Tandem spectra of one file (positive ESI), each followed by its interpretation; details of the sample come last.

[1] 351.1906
182.0809	100	C9H12NO3+
164.0713	75	C9H10NO2+
271.0605	25
136.0768	24
349.2027	22
315.1741	16
183.0665	13
315.2026	13
335.1899	11
288.1625	10
What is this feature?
Likely formula C18H26N2O5 ([M+H]+, ion C18H27N2O5+). This scan alone may not settle the call. Estimated probability 0.74. RT = 3.5 min

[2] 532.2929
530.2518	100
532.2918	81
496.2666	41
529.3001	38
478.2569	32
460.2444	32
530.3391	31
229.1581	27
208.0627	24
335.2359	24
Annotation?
Ion formula C26H46NO8S+; adduct and structure open. This scan alone may not settle the call. RT = 3.5 min

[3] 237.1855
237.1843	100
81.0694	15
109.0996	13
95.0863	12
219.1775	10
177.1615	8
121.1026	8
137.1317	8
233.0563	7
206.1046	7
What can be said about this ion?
Ion formula C15H25O2+; adduct and structure open. RT = 3.5 min

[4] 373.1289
137.0602	100	C8H9O2+
373.1250	44	C20H21O7+ precursor
355.1138	25
138.0664	17
257.1678	14
371.2279	14
131.0864	13	C10H11+
327.1211	13	C19H19O5+ loss of CH2O2
153.0557	11
371.1726	11
Best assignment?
Ion formula probably C20H21O7+. Estimated probability 0.57. RT = 3.5 min.
Candidates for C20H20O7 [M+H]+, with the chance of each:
- COc1cc(C2OC(=O)C3C(c4ccc(O)c(OC)c4)OCC23)ccc1O (9%)
- COc1cc(CC2C(=O)OCC2c2cc(OC)c3c(c2)OCO3)ccc1O (7%)
- COc1cc(O)cc(C2OC(=O)C3C(c4cc(O)cc(OC)c4)OCC23)c1 (3%)
- other (81%)

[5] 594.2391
478.2615	100
496.2706	57
353.2464	38	C24H33O2+
479.2612	35
335.2372	22	C24H31O+
126.0219	17	C2H8NO3S+
594.2388	14	C26H44NO10S2+ precursor
514.2866	14
515.2886	13
229.1547	13
What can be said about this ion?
Likely formula C26H43NO10S2 ([M+H]+, ion C26H44NO10S2+). Estimated probability 0.80. RT = 3.5 min.
Candidates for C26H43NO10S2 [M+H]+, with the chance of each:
- Taurocholenate sulfate, CC(C=CC(=O)NCCS(=O)(=O)O)C1CCC2C3C(O)CC4CC(OS(=O)(=O)O)CCC4(C)C3CC(O)C12C (6%)
- CC(CCC(=O)NCCS(=O)(=O)O)C1CCC2C3C(O)C=C4CC(OS(=O)(=O)O)CCC4(C)C3CC(O)C12C (6%)
- CC(CCC(=O)NCCS(=O)(=O)O)C1CCC2C3C(O)C(=O)C4CC(OS(=O)(=O)O)CCC4(C)C3CCC12C (in silico) (4%)
- other (84%)

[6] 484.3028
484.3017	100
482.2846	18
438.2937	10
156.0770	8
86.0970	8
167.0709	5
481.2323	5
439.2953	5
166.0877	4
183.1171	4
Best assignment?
Low-mass fragments fit 167.0709 C9H11O3+, 86.0970 C5H12N+. Possible markers: 86.0970 (leucine or isoleucine immonium). No formula scored well. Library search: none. RT = 3.5 min

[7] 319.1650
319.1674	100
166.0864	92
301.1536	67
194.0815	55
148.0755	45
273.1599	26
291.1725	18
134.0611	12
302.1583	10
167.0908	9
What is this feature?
Mass differences fit H2O to 301.1536, CH2O2 to 273.1599. Candidate ion formulas, none certain: C17H23N2O4+, score 0.96. Top candidate: [M+H]+ of C17H22N2O4. If C17H23N2O4+: fragments: 301.1536 C17H21N2O3+, 273.1599 C16H21N2O2+, 194.0815 C10H12NO3+, 166.0864 C9H12NO2+, 148.0755 C9H10NO+. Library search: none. RT = 3.5 min

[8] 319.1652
319.1641	100	C17H23N2O4+ precursor
166.0863	99	C9H12NO2+
194.0806	95	C10H12NO3+
301.1543	89	C17H21N2O3+ loss of H2O
148.0768	61
273.1631	32
291.1685	27
302.1519	17
176.0711	17	C10H10NO2+
195.0831	11
What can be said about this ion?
Likely formula C17H22N2O4 ([M+H]+, ion C17H23N2O4+). This scan alone may not settle the call. Estimated probability 0.73. RT = 3.5 min.
Candidates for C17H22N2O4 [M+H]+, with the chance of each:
- CCc1c(Cc2[nH]c(C(=O)O)c(C)c2CC)[nH]c(C(=O)O)c1C (11%)
- other (89%)

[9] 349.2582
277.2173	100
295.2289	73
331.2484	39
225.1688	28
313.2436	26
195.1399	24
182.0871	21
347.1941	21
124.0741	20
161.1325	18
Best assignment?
Ion formula C18H37O6+; adduct and structure open. RT = 3.5 min

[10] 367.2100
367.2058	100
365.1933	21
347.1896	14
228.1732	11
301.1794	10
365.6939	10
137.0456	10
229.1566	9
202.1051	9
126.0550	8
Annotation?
Low-mass fragments fit 137.0456 C5H5N4O+, 126.0550 C6H8NO2+. No formula scored well. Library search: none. RT = 3.5 min

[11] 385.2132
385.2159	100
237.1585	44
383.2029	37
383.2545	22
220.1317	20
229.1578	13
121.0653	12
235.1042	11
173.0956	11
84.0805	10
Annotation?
Low-mass fragments fit 121.0653 C8H9O+, 84.0805 C5H10N+. Possible markers: 84.0805 (lysine or pipecolate immonium). No formula scored well. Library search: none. RT = 3.5 min

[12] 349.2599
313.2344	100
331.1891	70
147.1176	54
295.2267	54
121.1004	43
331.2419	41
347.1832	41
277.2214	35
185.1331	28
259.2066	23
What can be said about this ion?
Ion formula probably C18H37O6+. This scan alone may not settle the call. RT = 3.6 min

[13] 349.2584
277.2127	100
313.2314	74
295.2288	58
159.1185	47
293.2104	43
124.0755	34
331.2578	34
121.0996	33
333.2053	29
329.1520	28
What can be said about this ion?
Ion formula probably C18H37O6+. Some main peaks are unassigned, so the spectrum may be mixed. RT = 3.6 min

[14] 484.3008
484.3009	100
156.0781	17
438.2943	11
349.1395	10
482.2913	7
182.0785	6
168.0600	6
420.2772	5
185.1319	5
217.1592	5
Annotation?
Mass differences fit CH2O2 to 438.2943. No formula scored well. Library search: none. RT = 3.6 min

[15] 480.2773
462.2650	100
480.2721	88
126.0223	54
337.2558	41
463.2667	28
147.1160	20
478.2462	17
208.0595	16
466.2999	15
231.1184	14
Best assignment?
No formula scored well. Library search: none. RT = 3.7 min

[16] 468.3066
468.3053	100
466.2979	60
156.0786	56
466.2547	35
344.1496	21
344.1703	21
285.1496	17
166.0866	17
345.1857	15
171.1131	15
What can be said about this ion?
Ion formula probably C24H42N3O6+. This scan alone may not settle the call. RT = 3.7 min

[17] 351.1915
182.0813	100	C9H12NO3+
164.0719	59
136.0759	24	C8H10NO+
183.0835	13
277.2173	10
295.2263	10
124.0749	9	C7H10NO+
313.2325	8
226.0593	5
135.1194	4
Identity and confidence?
Likely formula C18H26N2O5 ([M+H]+, ion C18H27N2O5+). This scan alone may not settle the call. Estimated probability 0.78. RT = 3.8 min

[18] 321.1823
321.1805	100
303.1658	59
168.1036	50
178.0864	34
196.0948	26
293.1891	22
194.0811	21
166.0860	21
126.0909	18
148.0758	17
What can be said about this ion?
Ion formula probably C17H25N2O4+. This scan alone may not settle the call. RT = 3.8 min

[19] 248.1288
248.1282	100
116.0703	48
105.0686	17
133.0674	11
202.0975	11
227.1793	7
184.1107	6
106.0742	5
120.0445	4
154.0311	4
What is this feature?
Likely formula C14H17NO3 ([M+H]+, ion C14H18NO3+). RT = 3.8 min

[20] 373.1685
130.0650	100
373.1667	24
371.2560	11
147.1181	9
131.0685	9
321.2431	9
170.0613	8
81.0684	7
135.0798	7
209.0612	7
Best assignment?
Low-mass fragments fit 130.0650 C9H8N+. Possible markers: 130.0650 (indole methylene). No formula scored well. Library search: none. RT = 3.8 min

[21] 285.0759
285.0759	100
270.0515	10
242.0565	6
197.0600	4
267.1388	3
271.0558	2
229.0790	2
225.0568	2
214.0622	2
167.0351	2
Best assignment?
Ion formula C16H13O5+; adduct and structure open. RT = 3.8 min

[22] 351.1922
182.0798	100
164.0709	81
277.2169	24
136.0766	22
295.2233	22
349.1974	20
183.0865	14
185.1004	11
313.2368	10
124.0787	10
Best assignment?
Ion formula probably C18H27N2O5+. This scan alone may not settle the call. RT = 3.8 min

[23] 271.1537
253.1428	100	C14H21O4+ loss of H2O
229.1437	61	C12H21O4+ loss of C2H2O
165.1261	31
235.1349	29
254.1484	17
209.1527	14	C13H21O2+ loss of CH2O3
207.1415	14
193.1236	13
147.1170	13	C11H15+
183.1381	12	C11H19O2+ loss of C3H4O3
Best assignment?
Ion formula probably C14H23O5+. This scan alone may not settle the call. Estimated probability 0.82. RT = 3.8 min

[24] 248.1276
248.1266	100	C14H18NO3+ precursor
116.0705	49	C5H10NO2+
105.0695	17	C8H9+
202.1230	14	C13H16NO+ loss of CH2O2
172.0904	6
117.0741	5
157.0652	5	C11H9O+ loss of C3H9NO2
156.0736	5
201.1693	5
135.0037	5
Which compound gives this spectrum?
Likely formula C14H17NO3 ([M+H]+, ion C14H18NO3+). This scan alone may not settle the call. Estimated probability 0.87. RT = 3.8 min.
Candidates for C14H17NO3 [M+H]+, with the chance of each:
- 1-(3-phenylpropanoyl)pyrrolidine-2-carboxylic acid, O=C(O)C1CCCN1C(=O)CCc1ccccc1 (11%)
- other (89%)

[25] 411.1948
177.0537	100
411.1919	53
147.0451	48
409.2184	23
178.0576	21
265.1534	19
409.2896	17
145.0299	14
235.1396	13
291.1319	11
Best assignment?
No formula scored well. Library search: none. RT = 3.8 min

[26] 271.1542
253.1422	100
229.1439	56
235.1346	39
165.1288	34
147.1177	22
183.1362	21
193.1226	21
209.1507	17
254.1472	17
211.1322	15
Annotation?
Ion formula probably C14H23O5+. This scan alone may not settle the call. RT = 3.8 min

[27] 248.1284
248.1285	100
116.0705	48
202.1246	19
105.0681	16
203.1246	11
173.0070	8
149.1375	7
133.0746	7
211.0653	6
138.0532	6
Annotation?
Likely formula C14H17NO3 ([M+H]+, ion C14H18NO3+). RT = 3.8 min

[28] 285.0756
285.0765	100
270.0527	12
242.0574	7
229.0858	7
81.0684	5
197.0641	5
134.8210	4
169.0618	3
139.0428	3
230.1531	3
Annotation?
Likely formula C16H12O5 ([M+H]+, ion C16H13O5+). RT = 3.8 min

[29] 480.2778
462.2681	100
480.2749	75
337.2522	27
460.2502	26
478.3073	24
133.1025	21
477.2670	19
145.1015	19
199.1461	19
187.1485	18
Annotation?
Ion formula probably C26H42NO5S+. RT = 3.8 min

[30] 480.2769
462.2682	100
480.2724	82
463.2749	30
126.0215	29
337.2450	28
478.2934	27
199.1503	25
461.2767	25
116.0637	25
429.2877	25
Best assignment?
No formula scored well. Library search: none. RT = 3.9 min

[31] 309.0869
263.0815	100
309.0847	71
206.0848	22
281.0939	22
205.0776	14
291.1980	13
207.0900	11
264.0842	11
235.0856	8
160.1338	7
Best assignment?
Mass differences fit CH2O2 to 263.0815. Low-mass fragments fit 160.1338 C8H18NO2+. No formula scored well. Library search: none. RT = 3.9 min

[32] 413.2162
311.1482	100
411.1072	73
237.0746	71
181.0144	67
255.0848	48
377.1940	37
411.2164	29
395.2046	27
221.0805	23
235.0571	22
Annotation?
Ion formula probably C21H33O8+. This scan alone may not settle the call. RT = 3.9 min

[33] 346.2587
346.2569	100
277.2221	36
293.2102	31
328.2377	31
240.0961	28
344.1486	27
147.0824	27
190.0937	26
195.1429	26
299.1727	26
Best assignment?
Ion formula probably C18H36NO5+. This scan alone may not settle the call. Some main peaks are unassigned, so the spectrum may be mixed. RT = 3.9 min

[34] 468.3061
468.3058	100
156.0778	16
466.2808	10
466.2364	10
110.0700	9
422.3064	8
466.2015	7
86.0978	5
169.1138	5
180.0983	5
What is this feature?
Ion formula probably C24H42N3O6+. This scan alone may not settle the call. RT = 3.9 min

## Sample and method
Species: Mus musculus
Mass spectrometer: maXis
Study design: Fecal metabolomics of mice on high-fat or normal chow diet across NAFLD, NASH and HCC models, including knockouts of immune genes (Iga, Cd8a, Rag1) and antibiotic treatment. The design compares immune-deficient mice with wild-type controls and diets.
This injection: time: 2-3 months; extract: ethanol-water (9:1); method: reverse phase C18, ESI positive, maXis Impact HD; material: feces; treatment: normal chow diet; strain: FVB; antibiotics: none
Study: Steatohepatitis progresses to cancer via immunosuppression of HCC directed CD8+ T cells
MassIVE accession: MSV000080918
